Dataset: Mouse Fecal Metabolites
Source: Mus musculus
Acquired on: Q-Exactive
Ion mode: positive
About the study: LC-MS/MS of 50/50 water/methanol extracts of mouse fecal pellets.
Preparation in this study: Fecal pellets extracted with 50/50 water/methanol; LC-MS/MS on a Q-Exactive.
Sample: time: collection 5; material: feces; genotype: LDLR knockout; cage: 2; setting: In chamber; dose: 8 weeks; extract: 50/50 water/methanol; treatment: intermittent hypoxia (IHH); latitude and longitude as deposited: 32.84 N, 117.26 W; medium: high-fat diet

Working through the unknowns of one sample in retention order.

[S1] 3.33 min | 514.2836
480.276 ... 6
479.266 ... 7
478.262 ... 20 "C26H40NO5S+ (loss of 2 H2O)"
462.267 ... 8
354.250 ... 7
353.247 ... 25 "C24H33O2+"
337.251 ... 8 "C24H33O+"
335.236 ... 20 "C24H31O+"
243.174 ... 9 "C17H23O+"
229.158 ... 9 "C16H21O+"
225.164 ... 7 "C17H21+"
211.148 ... 7 "C16H19+"
208.064 ... 11 "C7H14NO4S+"
199.148 ... 6 "C15H19+"
159.117 ... 9 "C12H15+"
147.117 ... 6 "C11H15+"
133.101 ... 8 "C10H13+"
126.022 ... 100 "C2H8NO3S+"
C26H44NO7S+; most likely C26H43NO7S as [M+H]+. No structure assigned. Likely class: Steroids and steroid derivatives. Estimated probability 0.90.
Structure candidates for C26H43NO7S [M+H]+, most likely first: 0.07 7-oxo-taurodeoxycholate, CC(CCC(=O)NCCS(=O)(=O)O)C1CCC2C3C(=O)CC4CC(O)CCC4(C)C3CC(O)C12C; 0.06 CC(CCC(=O)NCCS(=O)(=O)O)C1CCC2C3C(=O)C(O)C4CC(O)CCC4(C)C3CCC12C (in silico); 0.87 none of these

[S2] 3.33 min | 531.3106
496.273 ... 13 "C26H42NO6S+ (loss of H2O + NH3)"
480.277 ... 18
479.265 ... 13
478.262 ... 40 "C26H40NO5S+ (loss of 2 H2O + NH3)"
462.267 ... 18
460.252 ... 11 "C26H38NO4S+ (loss of H9NO3)"
353.247 ... 18
337.252 ... 11
335.236 ... 22
317.226 ... 6
243.174 ... 7 "C17H23O+"
229.158 ... 7 "C16H21O+"
211.148 ... 6 "C16H19+"
208.064 ... 13 "C7H14NO4S+"
199.148 ... 6 "C15H19+"
159.117 ... 7 "C12H15+"
147.117 ... 6 "C11H15+"
126.022 ... 100 "C2H8NO3S+"
Tentative composition C26H47N2O7S+. Likely class: Steroids and steroid derivatives. Estimated probability 0.67.
Structure candidates for C26H43NO7S [M+NH4]+, most likely first: 0.14 CC(CCC(=O)NCCS(=O)(=O)O)C1CCC2C3C(=O)C(O)C4CC(O)CCC4(C)C3CCC12C (in silico); 0.86 none of these

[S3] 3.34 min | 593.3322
593.332 ... 16 "C33H45N4O6+ (precursor)"
470.262 ... 3
469.255 ... 7 "C28H37O6+"
468.249 ... 9 "C26H34N3O5+"
345.175 ... 24
344.172 ... 100
343.165 ... 43 "C19H23N2O4+"
285.159 ... 6 "C17H21N2O2+"
271.143 ... 3
180.102 ... 2
164.070 ... 3
C33H45N4O6+; most likely C33H44N4O6 as [M+H]+. No structure assigned. Likely class: Tetrapyrroles and derivatives. Estimated probability 0.74.
Structure candidates for C33H44N4O6 [M+H]+, most likely first: 0.16 CCC1=C(C)C(Cc2[nH]c(C=C3N=C(CC4NC(=O)C(C)C4CC)C(C)=C3CCC(=O)O)c(CCC(=O)O)c2C)NC1=O (in silico); 0.84 none of these

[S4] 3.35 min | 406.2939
406.295 ... 100 "C24H40NO4+ (precursor)"
389.289 ... 13
388.285 ... 40 "C24H38NO3+ (loss of H2O)"
371.266 ... 8
353.247 ... 15 "C24H33O2+ (loss of 2 H2O + NH3)"
179.107 ... 8 "C11H15O2+"
159.117 ... 9 "C12H15+"
157.101 ... 7 "C12H13+"
147.117 ... 7 "C11H15+"
145.101 ... 5 "C11H13+"
135.117 ... 5 "C10H15+"
133.101 ... 7 "C10H13+"
121.101 ... 6 "C9H13+"
119.086 ... 5 "C9H11+"
107.087 ... 7 "C8H11+"
95.086 ... 8 "C7H11+"
93.071 ... 5 "C7H9+"
81.070 ... 7 "C6H9+"
C24H40NO4+; most likely C24H39NO4 as [M+H]+. No structure assigned. Likely class: Steroids and steroid derivatives. A better scan would help confirm this. Estimated probability 0.76.

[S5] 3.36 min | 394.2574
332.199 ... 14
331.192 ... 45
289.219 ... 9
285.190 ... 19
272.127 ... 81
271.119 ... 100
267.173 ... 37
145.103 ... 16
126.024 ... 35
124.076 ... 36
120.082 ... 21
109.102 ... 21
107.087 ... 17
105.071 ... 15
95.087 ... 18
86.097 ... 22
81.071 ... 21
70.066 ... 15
Tentative composition C22H36NO5+. Some main peaks are unassigned, so the spectrum may be mixed.

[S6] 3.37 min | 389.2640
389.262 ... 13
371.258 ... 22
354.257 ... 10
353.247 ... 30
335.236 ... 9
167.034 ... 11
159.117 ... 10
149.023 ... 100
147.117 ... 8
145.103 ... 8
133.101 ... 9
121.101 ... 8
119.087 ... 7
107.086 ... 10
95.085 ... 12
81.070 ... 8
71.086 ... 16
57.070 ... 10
By mass alone: 159.117 C12H15+, 147.117 C11H15+, 133.101 C10H13+, 121.101 C9H13+, 107.086 C8H11+, 95.085 C7H11+, 81.070 C6H9+, 71.086 C5H11+, 57.070 C4H9+.

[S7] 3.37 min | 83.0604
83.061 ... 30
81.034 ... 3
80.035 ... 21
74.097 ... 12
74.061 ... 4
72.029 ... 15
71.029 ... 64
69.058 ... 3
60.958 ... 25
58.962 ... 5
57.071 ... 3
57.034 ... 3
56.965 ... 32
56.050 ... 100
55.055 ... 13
Ion formula C4H7N2+; adduct and structure open. A better scan would help confirm this. Some main peaks are unassigned, so the spectrum may be mixed.

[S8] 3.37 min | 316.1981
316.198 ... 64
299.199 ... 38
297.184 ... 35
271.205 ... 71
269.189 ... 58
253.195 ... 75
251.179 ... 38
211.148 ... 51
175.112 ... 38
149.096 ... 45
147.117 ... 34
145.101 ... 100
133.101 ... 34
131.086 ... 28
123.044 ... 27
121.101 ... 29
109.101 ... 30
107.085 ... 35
Tentative composition C20H27O3+. The selected precursor is its M+1 isotope peak. Estimated probability 0.58.

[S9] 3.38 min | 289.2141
271.205 ... 15 "C19H27O+ (loss of H2O)"
245.153 ... 22 "C16H21O2+ (loss of C3H8)"
229.195 ... 10 "C17H25+ (loss of C2H4O2)"
227.143 ... 20 "C16H19O+ (loss of C3H10O)"
219.138 ... 10 "C14H19O2+ (loss of C5H10)"
207.138 ... 18 "C13H19O2+ (loss of C6H10)"
201.128 ... 19 "C14H17O+ (loss of C5H12O)"
189.127 ... 36 "C13H17O+"
166.086 ... 100
159.117 ... 11 "C12H15+"
147.117 ... 21 "C11H15+"
145.101 ... 10 "C11H13+"
119.086 ... 10 "C9H11+"
111.117 ... 11 "C8H15+"
105.070 ... 14 "C8H9+"
95.086 ... 13 "C7H11+"
93.070 ... 15 "C7H9+"
81.071 ... 10 "C6H9+"
Tentative composition C19H29O2+. A better scan would help confirm this. Estimated probability 0.63.

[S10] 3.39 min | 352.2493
335.228 ... 22
317.217 ... 20
312.196 ... 18
290.218 ... 21
289.215 ... 86 "C19H29O2+ (loss of CH5NO2)"
271.210 ... 38
253.195 ... 19 "C19H25+ (loss of CH9NO4)"
211.144 ... 100
147.117 ... 18 "C11H15+"
145.101 ... 20 "C11H13+"
135.119 ... 20
133.103 ... 19
116.071 ... 71
109.101 ... 19 "C8H13+"
107.086 ... 19 "C8H11+"
95.085 ... 21 "C7H11+"
86.096 ... 18
81.070 ... 19 "C6H9+"
Tentative composition C20H34NO4+. Estimated probability 0.58.

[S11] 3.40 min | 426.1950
426.195 ... 10 "C21H32NO6S+ (precursor)"
301.179 ... 25 "C19H25O3+"
283.169 ... 15 "C19H23O2+"
273.189 ... 6 "C15H29O2S+"
273.149 ... 6 "C17H21O3+"
208.064 ... 6 "C7H14NO4S+"
205.122 ... 8 "C13H17O2+"
203.107 ... 18 "C13H15O2+"
189.091 ... 6 "C12H13O2+"
177.091 ... 9 "C11H13O2+"
166.095 ... 10
165.091 ... 100 "C10H13O2+"
149.096 ... 9 "C10H13O+"
126.022 ... 13 "C2H8NO3S+"
125.096 ... 5 "C8H13O+"
117.091 ... 5 "C6H13O2+"
97.101 ... 6 "C7H13+"
59.050 ... 17 "C3H7O+"
C21H32NO6S+; most likely C21H31NO6S as [M+H]+. No structure assigned. Estimated probability 0.82.

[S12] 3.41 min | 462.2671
462.267 ... 44 "C26H40NO4S+ (precursor)"
338.255 ... 14
337.252 ... 47 "C24H33O+"
319.241 ... 27 "C24H31+"
227.143 ... 20 "C16H19O+"
213.164 ... 18 "C16H21+"
209.132 ... 25 "C16H17+"
208.064 ... 28 "C7H14NO4S+"
199.148 ... 24 "C15H19+"
185.133 ... 13 "C14H17+"
161.132 ... 15 "C12H17+"
159.117 ... 22 "C12H15+"
147.117 ... 13 "C11H15+"
145.101 ... 12 "C11H13+"
133.101 ... 13 "C10H13+"
126.022 ... 100 "C2H8NO3S+"
107.086 ... 13 "C8H11+"
81.070 ... 15 "C6H9+"
Tentative composition C26H40NO4S+. Estimated probability 0.64.

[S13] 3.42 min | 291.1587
291.158 ... 100 "C17H23O4+ (precursor)"
273.152 ... 21
247.169 ... 27 "C16H23O2+ (loss of CO2)"
246.156 ... 19
245.153 ... 87 "C16H21O2+ (loss of CH2O2)"
229.158 ... 30 "C16H21O+ (loss of CH2O3)"
228.146 ... 22
227.143 ... 91 "C16H19O+ (loss of CH2O2 + H2O)"
217.158 ... 15 "C15H21O+ (loss of C2H2O3)"
209.133 ... 16 "C16H17+ (loss of CH6O4)"
199.148 ... 22 "C15H19+ (loss of C2H4O4)"
185.133 ... 15 "C14H17+"
169.101 ... 15 "C13H13+"
166.086 ... 96
163.075 ... 13 "C10H11O2+"
159.117 ... 13 "C12H15+"
147.117 ... 13 "C11H15+"
97.065 ... 18 "C6H9O+"
C17H23O4+; most likely C17H22O4 as [M+H]+. No structure assigned. Estimated probability 0.71.

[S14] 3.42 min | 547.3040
513.271 ... 22
512.268 ... 59 "C26H42NO7S+ (loss of H2O + NH3)"
495.270 ... 11 "C22H43N2O8S+ (loss of C4H4)"
494.256 ... 24 "C26H40NO6S+ (loss of 2 H2O + NH3)"
476.246 ... 21 "C26H38NO5S+ (loss of H9NO3)"
466.261 ... 12 "C25H40NO5S+ (loss of CH7NO3)"
448.252 ... 15 "C25H38NO4S+ (loss of CH9NO4)"
424.150 ... 63
388.256 ... 10
387.253 ... 40 "C24H35O4+"
351.232 ... 11
333.222 ... 11
323.237 ... 13
208.064 ... 13 "C7H14NO4S+"
126.022 ... 100 "C2H8NO3S+"
107.087 ... 11 "C8H11+"
95.085 ... 12 "C7H11+"
86.096 ... 16 "C5H12N+"
Tentative composition C26H47N2O8S+. Another ion of the same compound would help confirm this. Estimated probability 0.72.

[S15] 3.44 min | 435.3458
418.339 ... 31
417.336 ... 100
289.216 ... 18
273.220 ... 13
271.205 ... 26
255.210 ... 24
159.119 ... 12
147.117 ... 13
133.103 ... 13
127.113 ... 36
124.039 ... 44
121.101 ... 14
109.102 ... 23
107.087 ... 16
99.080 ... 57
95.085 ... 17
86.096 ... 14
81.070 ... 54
Precursor loses H2O to 417.336. By mass alone: 147.117 C11H15+, 121.101 C9H13+, 109.102 C8H13+, 107.087 C8H11+, 95.085 C7H11+, 86.096 C5H12N+, 81.070 C6H9+.

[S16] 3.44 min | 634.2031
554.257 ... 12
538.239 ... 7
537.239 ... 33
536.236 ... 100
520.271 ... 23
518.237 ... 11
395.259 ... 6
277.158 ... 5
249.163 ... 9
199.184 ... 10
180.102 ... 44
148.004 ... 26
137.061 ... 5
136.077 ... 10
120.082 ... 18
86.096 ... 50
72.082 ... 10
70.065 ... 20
By mass alone: 86.096 C5H12N+, 72.082 C4H10N+, 70.065 C4H8N+.

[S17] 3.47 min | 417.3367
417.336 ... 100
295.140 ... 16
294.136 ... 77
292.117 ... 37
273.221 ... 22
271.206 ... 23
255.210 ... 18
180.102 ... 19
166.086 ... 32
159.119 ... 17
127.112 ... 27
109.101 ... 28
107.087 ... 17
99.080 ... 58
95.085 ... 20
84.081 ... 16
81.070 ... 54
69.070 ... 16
By mass alone: 109.101 C8H13+, 107.087 C8H11+, 95.085 C7H11+, 84.081 C5H10N+, 81.070 C6H9+, 69.070 C5H9+.

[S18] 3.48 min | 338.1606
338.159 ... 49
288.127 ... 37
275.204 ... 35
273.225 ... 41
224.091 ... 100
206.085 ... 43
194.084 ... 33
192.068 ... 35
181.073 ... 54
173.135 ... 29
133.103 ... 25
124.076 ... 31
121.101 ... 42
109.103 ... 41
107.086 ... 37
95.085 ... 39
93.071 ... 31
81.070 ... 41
Ion formula C17H24NO6+; adduct and structure open.

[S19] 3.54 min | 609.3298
514.284 ... 6
478.263 ... 19
467.237 ... 7
466.235 ... 11
460.251 ... 9
335.236 ... 14 "C24H31O+"
319.164 ... 9
318.152 ... 7
317.148 ... 25 "C17H21N2O4+"
304.173 ... 11
303.169 ... 49 "C17H23N2O3+"
302.157 ... 12
301.154 ... 41 "C17H21N2O3+"
287.138 ... 6 "C16H19N2O3+"
181.105 ... 11
180.102 ... 100 "C10H14NO2+"
126.022 ... 12
124.076 ... 10 "C7H10NO+"
C33H45N4O7+; most likely C33H44N4O7 as [M+H]+. No structure assigned. A better scan would help confirm this. Estimated probability 0.76.

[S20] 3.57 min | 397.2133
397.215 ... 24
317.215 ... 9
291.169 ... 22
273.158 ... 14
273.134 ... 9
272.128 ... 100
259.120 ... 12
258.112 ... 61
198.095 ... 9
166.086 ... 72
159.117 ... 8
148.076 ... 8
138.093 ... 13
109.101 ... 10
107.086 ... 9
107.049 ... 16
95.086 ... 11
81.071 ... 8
By mass alone: 159.117 C12H15+, 109.101 C8H13+, 107.086 C8H11+, 95.086 C7H11+, 81.071 C6H9+.

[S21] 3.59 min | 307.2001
307.201 ... 9 "C17H27N2O3+ (precursor)"
248.183 ... 3
247.180 ... 17 "C15H23N2O+ (loss of C2H4O2)"
183.121 ... 13
182.118 ... 100 "C10H16NO2+"
164.107 ... 12 "C10H14NO+"
126.091 ... 8 "C7H12NO+"
123.100 ... 3
122.096 ... 35 "C8H12N+"
83.086 ... 5 "C6H11+"
Tentative composition C17H27N2O3+. Estimated probability 0.51.

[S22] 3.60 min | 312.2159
277.180 ... 39 "C17H25O3+ (loss of H2O + NH3)"
267.174 ... 100
259.169 ... 77 "C17H23O2+ (loss of 2 H2O + NH3)"
231.174 ... 30 "C16H23O+ (loss of CH7NO3)"
213.164 ... 51 "C16H21+ (loss of CH9NO4)"
211.112 ... 44
157.101 ... 23 "C12H13+"
147.081 ... 22 "C10H11O+"
145.101 ... 24 "C11H13+"
145.065 ... 37 "C10H9O+"
133.101 ... 21 "C10H13+"
131.086 ... 34 "C10H11+"
121.101 ... 20 "C9H13+"
119.086 ... 20 "C9H11+"
109.101 ... 19 "C8H13+"
107.086 ... 19 "C8H11+"
95.085 ... 22 "C7H11+"
81.070 ... 35 "C6H9+"
C17H30NO4+; most likely C17H26O4 as [M+NH4]+. No structure assigned. Estimated probability 0.82.

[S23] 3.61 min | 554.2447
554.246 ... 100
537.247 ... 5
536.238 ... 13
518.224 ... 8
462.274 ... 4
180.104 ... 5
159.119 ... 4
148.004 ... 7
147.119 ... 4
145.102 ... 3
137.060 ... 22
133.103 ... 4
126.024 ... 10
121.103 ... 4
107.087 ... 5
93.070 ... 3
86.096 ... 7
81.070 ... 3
Precursor loses 2 H2O to 518.224. By mass alone: 145.102 C11H13+, 107.087 C8H11+, 93.070 C7H9+, 86.096 C5H12N+, 81.070 C6H9+.

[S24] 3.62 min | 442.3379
425.311 ... 3
389.270 ... 3
371.258 ... 6
353.247 ... 7
233.178 ... 4
175.133 ... 14 "C9H19O3+"
165.091 ... 5 "C10H13O2+"
126.022 ... 4
118.094 ... 3
117.091 ... 40 "C6H13O2+"
115.075 ... 4
99.080 ... 3
95.086 ... 4
86.097 ... 4
81.070 ... 3
60.053 ... 3
59.050 ... 100 "C3H7O+"
57.034 ... 7 "C3H5O+"
[M+NH4]+ of C21H44O8, probably PPG (7), CC(O)COC(C)COC(C)COC(C)COC(C)COC(C)COC(C)CO. Likely class: Organooxygen compounds. A better scan would help confirm this. Estimated probability 0.76.
Structure candidates for C21H44O8 [M+NH4]+, most likely first: 0.76 PPG (7), CC(O)COC(C)COC(C)COC(C)COC(C)COC(C)COC(C)CO; 0.03 CC(O)COCC(C)OCC(C)OCC(C)OCC(C)OCC(C)OCC(C)O; 0.21 none of these

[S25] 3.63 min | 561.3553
480.279 ... 40 "C26H42NO5S+ (loss of C2H11NO2)"
464.272 ... 15
463.270 ... 33
462.267 ... 100 "C26H40NO4S+ (loss of C2H13NO3)"
437.205 ... 47
436.198 ... 27
338.256 ... 20
337.252 ... 51 "C16H37N2O3S+"
319.241 ... 27 "C16H35N2O2S+"
303.169 ... 31 "C17H23N2O3+"
227.143 ... 21 "C16H19O+"
213.165 ... 16 "C16H21+"
209.133 ... 19
180.102 ... 61 "C10H14NO2+"
159.117 ... 17 "C12H15+"
126.022 ... 68 "C2H8NO3S+"
116.071 ... 16 "C5H10NO2+"
86.096 ... 17 "C5H12N+"
C28H53N2O7S+; most likely C28H49NO7S as [M+NH4]+. No structure assigned. Likely class: Steroids and steroid derivatives. Estimated probability 0.89.
